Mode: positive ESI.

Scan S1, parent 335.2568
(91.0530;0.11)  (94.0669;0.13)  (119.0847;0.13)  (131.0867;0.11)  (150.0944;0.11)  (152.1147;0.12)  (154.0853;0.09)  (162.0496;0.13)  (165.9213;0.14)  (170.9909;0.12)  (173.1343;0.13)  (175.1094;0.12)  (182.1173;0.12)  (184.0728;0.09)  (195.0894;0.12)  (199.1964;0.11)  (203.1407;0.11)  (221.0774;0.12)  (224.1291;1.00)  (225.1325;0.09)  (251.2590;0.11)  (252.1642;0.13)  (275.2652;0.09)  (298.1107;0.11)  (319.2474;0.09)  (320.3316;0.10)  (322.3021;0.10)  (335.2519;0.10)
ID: Fragments with one fitting formula: 119.0847 C9H11+. Formula: undetermined. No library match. Retention time: 482 s.

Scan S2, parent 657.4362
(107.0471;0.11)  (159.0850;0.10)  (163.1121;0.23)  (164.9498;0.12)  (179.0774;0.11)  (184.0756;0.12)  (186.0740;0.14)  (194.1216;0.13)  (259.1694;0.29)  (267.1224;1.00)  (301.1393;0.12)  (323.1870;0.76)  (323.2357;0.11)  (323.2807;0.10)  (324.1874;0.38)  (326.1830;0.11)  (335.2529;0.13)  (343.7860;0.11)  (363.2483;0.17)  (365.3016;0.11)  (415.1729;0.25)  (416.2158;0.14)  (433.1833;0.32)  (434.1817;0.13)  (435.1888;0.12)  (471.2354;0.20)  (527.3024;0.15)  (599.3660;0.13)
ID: Fragments with one fitting formula: 163.1121 C11H15O+. Formula: undetermined. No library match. Retention time: 485 s.

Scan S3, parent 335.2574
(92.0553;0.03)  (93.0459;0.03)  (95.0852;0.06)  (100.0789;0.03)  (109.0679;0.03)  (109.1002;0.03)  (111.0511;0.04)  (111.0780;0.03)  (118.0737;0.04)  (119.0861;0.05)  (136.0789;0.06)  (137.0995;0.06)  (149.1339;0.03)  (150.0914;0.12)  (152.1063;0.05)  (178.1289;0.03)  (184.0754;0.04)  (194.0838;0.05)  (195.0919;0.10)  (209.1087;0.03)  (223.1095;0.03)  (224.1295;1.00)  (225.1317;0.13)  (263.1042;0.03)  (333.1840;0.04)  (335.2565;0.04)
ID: Best ion formula, uncertain: C21H35O3+. Much of the strong signal is not assigned to this ion. Retention time: 495 s.

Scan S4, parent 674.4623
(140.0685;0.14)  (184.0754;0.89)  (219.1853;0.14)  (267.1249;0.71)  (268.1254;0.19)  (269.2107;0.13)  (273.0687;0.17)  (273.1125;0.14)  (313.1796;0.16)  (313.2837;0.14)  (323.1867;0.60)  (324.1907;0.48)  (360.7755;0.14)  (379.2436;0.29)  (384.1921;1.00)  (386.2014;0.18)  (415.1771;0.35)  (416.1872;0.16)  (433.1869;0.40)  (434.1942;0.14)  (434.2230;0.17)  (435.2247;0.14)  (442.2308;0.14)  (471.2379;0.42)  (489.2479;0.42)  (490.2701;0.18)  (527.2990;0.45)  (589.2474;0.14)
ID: Formula: undetermined. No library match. Retention time: 504 s.

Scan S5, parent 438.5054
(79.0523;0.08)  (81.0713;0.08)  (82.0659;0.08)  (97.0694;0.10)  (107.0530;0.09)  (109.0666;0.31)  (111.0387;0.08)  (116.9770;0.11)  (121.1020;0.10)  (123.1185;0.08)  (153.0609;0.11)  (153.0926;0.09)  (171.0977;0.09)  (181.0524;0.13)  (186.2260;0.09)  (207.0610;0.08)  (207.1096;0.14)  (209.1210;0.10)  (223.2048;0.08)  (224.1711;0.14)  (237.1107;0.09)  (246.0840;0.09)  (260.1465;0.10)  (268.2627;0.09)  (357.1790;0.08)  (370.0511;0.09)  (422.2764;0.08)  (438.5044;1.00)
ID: Fragments with one fitting formula: 121.1020 C9H13+, 82.0659 C5H8N+. Formula: undetermined. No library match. Retention time: 531 s.

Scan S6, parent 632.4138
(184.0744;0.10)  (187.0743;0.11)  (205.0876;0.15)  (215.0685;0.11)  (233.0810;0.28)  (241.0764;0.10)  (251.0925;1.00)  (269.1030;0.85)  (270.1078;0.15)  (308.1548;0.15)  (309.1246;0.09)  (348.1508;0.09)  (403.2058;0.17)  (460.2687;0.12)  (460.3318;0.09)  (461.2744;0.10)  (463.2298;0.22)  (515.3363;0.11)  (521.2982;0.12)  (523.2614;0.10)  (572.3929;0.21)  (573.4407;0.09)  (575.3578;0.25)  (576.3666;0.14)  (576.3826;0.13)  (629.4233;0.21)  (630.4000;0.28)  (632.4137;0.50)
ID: Precursor loses C2H4O2 to 572.3929. Formula: undetermined. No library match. Retention time: 545 s.

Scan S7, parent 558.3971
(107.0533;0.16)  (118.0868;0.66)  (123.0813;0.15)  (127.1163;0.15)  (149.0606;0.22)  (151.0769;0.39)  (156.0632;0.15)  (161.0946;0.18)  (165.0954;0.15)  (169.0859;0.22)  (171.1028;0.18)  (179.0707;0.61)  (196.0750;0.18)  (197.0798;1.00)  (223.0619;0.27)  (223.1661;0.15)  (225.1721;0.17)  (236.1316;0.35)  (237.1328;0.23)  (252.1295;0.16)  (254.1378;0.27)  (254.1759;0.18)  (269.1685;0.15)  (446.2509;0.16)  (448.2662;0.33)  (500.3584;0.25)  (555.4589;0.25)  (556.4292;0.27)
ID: Fragments with one fitting formula: 123.0813 C8H11O+, 118.0868 C5H12NO2+. Formula: undetermined. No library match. Retention time: 572 s.

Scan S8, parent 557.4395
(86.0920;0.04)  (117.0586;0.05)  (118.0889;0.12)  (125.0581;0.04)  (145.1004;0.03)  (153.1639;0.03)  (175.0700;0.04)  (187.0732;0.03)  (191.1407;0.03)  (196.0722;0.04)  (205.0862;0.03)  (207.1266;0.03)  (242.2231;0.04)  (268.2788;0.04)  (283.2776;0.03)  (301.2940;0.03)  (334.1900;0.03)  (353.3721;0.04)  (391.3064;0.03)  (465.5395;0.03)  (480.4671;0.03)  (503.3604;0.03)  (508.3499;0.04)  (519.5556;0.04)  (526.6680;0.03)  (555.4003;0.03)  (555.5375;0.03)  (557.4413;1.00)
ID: Fragments with one fitting formula: 153.1639 C11H21+, 145.1004 C11H13+. Formula: undetermined. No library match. Retention time: 614 s.

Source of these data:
Species named by the depositors: Pseudomonas aeruginosa group
MS platform: maXis
Material: sputum (uncultured)
Health: cystic fibrosis
Project: WinCF pH Experiments
Tags: cystic fibrosis
